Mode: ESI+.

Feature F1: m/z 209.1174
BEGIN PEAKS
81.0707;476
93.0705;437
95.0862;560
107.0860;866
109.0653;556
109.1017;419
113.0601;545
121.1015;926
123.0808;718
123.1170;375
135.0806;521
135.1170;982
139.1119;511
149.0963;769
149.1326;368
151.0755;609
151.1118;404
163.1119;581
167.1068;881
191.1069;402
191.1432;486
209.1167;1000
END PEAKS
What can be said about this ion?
Mass differences fit C2H2O to 167.1068, CH2O2 to 163.1119, C2H4O2 to 149.0963, C2H2O3 to 135.1170. Small ions: 135.1170 C10H15+, 123.1170 C9H15+, 109.1017 C8H13+, 107.0860 C8H11+, 95.0862 C7H11+, 93.0705 C7H9+, 81.0707 C6H9+. It comes off at 795 s.

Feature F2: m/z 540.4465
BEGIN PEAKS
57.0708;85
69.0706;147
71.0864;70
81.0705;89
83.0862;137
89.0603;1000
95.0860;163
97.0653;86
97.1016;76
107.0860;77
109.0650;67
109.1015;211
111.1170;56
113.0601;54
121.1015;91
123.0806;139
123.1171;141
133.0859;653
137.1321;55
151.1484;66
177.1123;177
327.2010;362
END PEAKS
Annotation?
Small ions: 123.1171 C9H15+, 109.1015 C8H13+, 97.0653 C6H9O+, 95.0860 C7H11+, 89.0603 C4H9O2+, 83.0862 C6H11+, 81.0705 C6H9+, 69.0706 C5H9+. It comes off at 792 s.

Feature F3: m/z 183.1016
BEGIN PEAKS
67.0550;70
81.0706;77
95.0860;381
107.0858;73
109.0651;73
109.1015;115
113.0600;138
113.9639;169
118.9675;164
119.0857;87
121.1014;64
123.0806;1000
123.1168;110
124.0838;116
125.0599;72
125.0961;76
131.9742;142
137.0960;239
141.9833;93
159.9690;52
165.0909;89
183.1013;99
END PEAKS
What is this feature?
Likely formula C10H14O3 ([M+H]+, ion C10H15O3+). It comes off at 791 s.

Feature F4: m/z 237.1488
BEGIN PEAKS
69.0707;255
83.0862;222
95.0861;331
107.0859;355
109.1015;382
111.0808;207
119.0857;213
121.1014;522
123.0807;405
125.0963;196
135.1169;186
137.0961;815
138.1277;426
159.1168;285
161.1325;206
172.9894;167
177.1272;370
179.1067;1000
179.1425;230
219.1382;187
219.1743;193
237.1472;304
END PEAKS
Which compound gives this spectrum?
Likely formula C14H20O3 ([M+H]+, ion C14H21O3+). It comes off at 798 s.

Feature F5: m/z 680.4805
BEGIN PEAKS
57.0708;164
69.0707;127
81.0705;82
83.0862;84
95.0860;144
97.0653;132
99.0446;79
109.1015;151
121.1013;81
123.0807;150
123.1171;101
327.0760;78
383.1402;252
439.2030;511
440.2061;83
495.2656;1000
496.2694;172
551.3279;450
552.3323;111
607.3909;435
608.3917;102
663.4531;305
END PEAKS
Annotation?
Candidate ion formulas, none certain: C35H70NO9S+ (85% of fragment height). If right, neutral C35H66O9S, [M+NH4]+. Mass differences fit NH3 to 663.4531. Small ions: 123.1171 C9H15+, 109.1015 C8H13+, 97.0653 C6H9O+, 95.0860 C7H11+, 83.0862 C6H11+, 81.0705 C6H9+, 69.0707 C5H9+, 57.0708 C4H9+. It comes off at 791 s.

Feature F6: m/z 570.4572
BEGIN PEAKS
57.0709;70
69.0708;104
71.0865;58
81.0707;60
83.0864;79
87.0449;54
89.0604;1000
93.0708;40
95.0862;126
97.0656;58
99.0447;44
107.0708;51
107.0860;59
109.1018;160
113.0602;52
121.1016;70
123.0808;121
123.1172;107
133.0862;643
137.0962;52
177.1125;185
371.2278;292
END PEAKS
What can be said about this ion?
Ion formula probably C33H64NO4S+. It comes off at 786 s.

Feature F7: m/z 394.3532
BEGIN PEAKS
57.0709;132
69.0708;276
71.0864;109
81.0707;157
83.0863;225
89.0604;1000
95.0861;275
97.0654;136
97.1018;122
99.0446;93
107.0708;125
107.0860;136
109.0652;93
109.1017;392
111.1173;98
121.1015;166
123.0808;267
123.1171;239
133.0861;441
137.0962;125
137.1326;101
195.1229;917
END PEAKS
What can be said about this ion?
Likely formula C21H44O5 ([M+NH4]+, ion C21H48NO5+). Class: Organooxygen compounds. A better scan would help confirm this. It comes off at 795 s.
Possible structures for C21H44O5 [M+NH4]+ (probability): 2-[2-[2-(2-tridecoxyethoxy)ethoxy]ethoxy]ethanol, CCCCCCCCCCCCCOCCOCCOCCOCCO (10%) | 2-[2-[2-(2-tridecan-7-yloxyethoxy)ethoxy]ethoxy]ethanol, CCCCCCC(CCCCCC)OCCOCCOCCOCCO (5%) | CCCCCCCCCCCC(C)OCCOCCOCCOCCO (in silico) (4%) | something else (81%)

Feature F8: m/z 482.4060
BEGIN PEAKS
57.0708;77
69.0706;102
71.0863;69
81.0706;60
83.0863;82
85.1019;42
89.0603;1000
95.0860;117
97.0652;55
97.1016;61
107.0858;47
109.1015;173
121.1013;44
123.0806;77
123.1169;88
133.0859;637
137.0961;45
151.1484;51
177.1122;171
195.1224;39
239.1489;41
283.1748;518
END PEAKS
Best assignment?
Likely formula C25H52O7 ([M+NH4]+, ion C25H56NO7+). It comes off at 791 s.
Possible structures for C25H52O7 [M+NH4]+ (probability): CCCCCCCCCCCCCOCCOCCOCCOCCOCCOCCO (13%) | CCCCCCCCCCCC(C)OCCOCCOCCOCCOCCOCCO (in silico) (7%) | something else (80%)

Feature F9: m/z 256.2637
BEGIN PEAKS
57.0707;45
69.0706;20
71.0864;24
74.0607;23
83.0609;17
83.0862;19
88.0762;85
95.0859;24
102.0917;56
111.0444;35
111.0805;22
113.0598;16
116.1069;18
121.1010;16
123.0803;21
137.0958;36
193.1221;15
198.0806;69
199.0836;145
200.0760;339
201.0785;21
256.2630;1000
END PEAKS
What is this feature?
Small ions: 88.0762 C4H10NO+, 83.0862 C6H11+, 74.0607 C3H8NO+, 71.0864 C5H11+, 69.0706 C5H9+, 57.0707 C4H9+. It comes off at 788 s.

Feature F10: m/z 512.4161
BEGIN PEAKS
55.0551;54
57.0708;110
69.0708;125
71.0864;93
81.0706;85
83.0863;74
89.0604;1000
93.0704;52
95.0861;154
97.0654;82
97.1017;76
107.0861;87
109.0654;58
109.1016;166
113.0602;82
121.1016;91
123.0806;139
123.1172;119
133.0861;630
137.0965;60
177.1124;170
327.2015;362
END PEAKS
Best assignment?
Likely formula C26H54O8 ([M+NH4]+, ion C26H58NO8+). A better scan would help confirm this. It comes off at 790 s.
Possible structures for C26H54O8 [M+NH4]+ (probability): Dodecylheptaglycol, CCCCCCCCCCCCOCCOCCOCCOCCOCCOCCOCCO (34%) | CCCCCCCC(CCCC)OCCOCCOCCOCCOCCOCCOCCO (3%) | CCCCCCCCCCCCC(O)COCCOCCOCCOCCOCCOCCO (3%) | something else (60%)

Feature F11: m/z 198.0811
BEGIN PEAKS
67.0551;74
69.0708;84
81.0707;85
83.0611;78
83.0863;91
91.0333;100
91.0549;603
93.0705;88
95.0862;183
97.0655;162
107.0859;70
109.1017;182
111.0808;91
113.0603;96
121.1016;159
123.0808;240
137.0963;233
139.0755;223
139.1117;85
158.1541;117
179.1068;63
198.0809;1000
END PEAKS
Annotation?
Ion formula probably C7H12N5S+. The call may need more than this one scan. It comes off at 786 s.
Possible structures for C7H11N5S [M+H]+ (probability): 2-N-cyclopropyl-6-methylsulfanyl-1,3,5-triazine-2,4-diamine, CSc1nc(N)nc(NC2CC2)n1 (29%) | 6-methylsulfanyl-2-N-prop-2-enyl-1,3,5-triazine-2,4-diamine, C=CCNc1nc(N)nc(SC)n1 (4%) | something else (67%)

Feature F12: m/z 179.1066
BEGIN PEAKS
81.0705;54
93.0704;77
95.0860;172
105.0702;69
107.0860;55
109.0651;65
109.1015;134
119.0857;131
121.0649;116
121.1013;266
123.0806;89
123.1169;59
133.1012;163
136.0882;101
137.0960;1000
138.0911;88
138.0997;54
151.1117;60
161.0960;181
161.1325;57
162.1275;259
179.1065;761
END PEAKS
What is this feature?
Likely formula C11H14O2 ([M+H]+, ion C11H15O2+). Class: Organooxygen compounds. It comes off at 796 s.
Possible structures for C11H14O2 [M+H]+ (probability): 3-acetyl-2,4,4-trimethylcyclohexa-2,5-dien-1-one, CC(=O)C1=C(C)C(=O)C=CC1(C)C (16%) | 2,6-dimethyl-6-(2-oxopropyl)cyclohexa-2,4-dien-1-one, CC(=O)CC1(C)C=CC=C(C)C1=O (10%) | 5-acetyl-4,6,6-trimethylcyclohexa-2,4-dien-1-one, CC(=O)C1=C(C)C=CC(=O)C1(C)C (7%) | something else (67%)

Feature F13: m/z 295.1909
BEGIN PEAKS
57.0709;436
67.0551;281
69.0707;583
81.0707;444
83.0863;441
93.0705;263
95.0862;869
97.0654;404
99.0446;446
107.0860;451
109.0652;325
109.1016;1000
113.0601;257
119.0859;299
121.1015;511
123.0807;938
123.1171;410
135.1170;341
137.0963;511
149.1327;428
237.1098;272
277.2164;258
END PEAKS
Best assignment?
Likely formula C17H26O4 ([M+H]+, ion C17H27O4+). It comes off at 787 s.

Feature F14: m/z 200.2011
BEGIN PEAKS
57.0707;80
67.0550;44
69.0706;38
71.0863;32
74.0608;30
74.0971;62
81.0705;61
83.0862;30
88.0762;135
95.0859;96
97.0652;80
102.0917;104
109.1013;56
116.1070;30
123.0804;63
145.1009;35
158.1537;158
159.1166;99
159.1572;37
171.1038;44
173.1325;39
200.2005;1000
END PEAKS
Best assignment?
Mass differences fit C3H6 to 158.1537. Small ions: 88.0762 C4H10NO+, 83.0862 C6H11+, 74.0971 C4H12N+, 74.0608 C3H8NO+, 71.0863 C5H11+, 69.0706 C5H9+, 57.0707 C4H9+. It comes off at 788 s.

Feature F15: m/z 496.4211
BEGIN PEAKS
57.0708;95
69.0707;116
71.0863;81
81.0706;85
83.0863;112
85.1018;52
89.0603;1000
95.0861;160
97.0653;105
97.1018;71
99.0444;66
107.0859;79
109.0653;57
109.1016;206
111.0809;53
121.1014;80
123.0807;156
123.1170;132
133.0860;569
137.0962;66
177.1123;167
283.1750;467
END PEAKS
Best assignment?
Ion formula probably C26H58NO7+. It comes off at 800 s.
Possible structures for C26H54O7 [M+NH4]+ (probability): 3,6,9,12,15,18-Hexaoxadotriacontan-1-ol, CCCCCCCCCCCCCCOCCOCCOCCOCCOCCOCCO (41%) | something else (59%)

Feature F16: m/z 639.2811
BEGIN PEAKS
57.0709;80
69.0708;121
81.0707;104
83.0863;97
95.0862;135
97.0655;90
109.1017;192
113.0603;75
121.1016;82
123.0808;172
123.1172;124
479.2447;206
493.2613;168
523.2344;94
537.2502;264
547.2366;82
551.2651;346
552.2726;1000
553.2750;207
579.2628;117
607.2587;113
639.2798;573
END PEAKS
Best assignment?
Candidate ion formulas, none certain: C35H43O11+ (94% of fragment height). Mass differences fit C2H4O2 to 579.2628. Small ions: 123.1172 C9H15+, 109.1017 C8H13+, 97.0655 C6H9O+, 95.0862 C7H11+, 83.0863 C6H11+, 81.0707 C6H9+, 69.0708 C5H9+, 57.0709 C4H9+. It comes off at 798 s.

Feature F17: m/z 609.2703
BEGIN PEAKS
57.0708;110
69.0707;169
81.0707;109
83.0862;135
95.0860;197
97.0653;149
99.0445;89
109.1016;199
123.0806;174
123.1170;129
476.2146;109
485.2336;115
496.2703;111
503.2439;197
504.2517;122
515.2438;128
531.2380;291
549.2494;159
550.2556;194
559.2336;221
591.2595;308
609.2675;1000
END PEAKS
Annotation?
Ion formula probably C32H42NaO10+. It comes off at 794 s.

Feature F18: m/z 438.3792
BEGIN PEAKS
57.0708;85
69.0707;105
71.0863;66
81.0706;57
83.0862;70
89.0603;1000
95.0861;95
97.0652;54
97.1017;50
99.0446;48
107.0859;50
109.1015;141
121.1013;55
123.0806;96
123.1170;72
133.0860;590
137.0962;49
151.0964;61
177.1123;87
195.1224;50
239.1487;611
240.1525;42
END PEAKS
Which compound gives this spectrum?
Ion formula probably C23H52NO6+. A better scan would help confirm this. It comes off at 793 s.
Possible structures for C23H48O6 [M+NH4]+ (probability): 2-[2-[2-[2-(2-tridecoxyethoxy)ethoxy]ethoxy]ethoxy]ethanol, CCCCCCCCCCCCCOCCOCCOCCOCCOCCO (14%) | CCCCCCCCCCCC(C)OCCOCCOCCOCCOCCO (in silico) (3%) | something else (83%)

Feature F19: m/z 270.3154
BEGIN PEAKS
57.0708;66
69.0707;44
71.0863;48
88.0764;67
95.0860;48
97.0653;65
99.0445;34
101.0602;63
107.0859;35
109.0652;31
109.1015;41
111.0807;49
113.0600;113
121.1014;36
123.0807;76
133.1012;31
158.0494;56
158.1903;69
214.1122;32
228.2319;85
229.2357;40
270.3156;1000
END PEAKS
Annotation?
Small ions: 71.0863 C5H11+, 69.0707 C5H9+, 57.0708 C4H9+. It comes off at 794 s.

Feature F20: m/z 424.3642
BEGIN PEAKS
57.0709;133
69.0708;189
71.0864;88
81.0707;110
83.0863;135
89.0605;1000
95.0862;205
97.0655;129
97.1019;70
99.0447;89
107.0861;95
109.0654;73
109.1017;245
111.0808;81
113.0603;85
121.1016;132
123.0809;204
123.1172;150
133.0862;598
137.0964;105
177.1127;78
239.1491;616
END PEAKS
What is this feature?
Likely Laureth-5, CCCCCCCCCCCCOCCOCCOCCOCCOCCO or a close isomer (C22H46O6, [M+NH4]+). It comes off at 787 s.
Possible structures for C22H46O6 [M+NH4]+ (probability): Laureth-5, CCCCCCCCCCCCOCCOCCOCCOCCOCCO (18%) | CCCCCCCCCCC(C)OCCOCCOCCOCCOCCO (8%) | CCCCCCCCCC(CC)OCCOCCOCCOCCOCCO (5%) | something else (69%)

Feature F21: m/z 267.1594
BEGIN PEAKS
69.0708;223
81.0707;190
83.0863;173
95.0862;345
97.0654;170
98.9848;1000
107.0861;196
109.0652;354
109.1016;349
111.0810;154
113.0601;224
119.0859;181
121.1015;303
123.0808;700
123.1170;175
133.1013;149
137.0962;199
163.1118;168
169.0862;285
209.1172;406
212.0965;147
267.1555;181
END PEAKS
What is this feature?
Ion formula C15H23O4+; adduct and structure open. It comes off at 786 s.

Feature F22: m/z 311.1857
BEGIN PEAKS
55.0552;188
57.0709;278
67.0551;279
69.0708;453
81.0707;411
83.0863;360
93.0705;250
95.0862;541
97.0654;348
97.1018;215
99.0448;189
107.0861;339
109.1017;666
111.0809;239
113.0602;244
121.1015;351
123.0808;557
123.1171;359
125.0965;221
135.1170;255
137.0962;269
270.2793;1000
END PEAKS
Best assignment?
Small ions: 123.1171 C9H15+, 109.1017 C8H13+, 107.0861 C8H11+, 97.0654 C6H9O+, 95.0862 C7H11+, 83.0863 C6H11+, 81.0707 C6H9+, 69.0708 C5H9+. It comes off at 786 s.

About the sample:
Source given for the study: environmental samples
Study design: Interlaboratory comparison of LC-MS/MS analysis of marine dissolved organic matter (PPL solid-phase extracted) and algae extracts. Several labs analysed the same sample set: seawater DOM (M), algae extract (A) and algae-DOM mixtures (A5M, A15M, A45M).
Method: laboratory 12
Extract: PPL solid-phase extraction
Material: algae extract 45% in marine DOM
Title: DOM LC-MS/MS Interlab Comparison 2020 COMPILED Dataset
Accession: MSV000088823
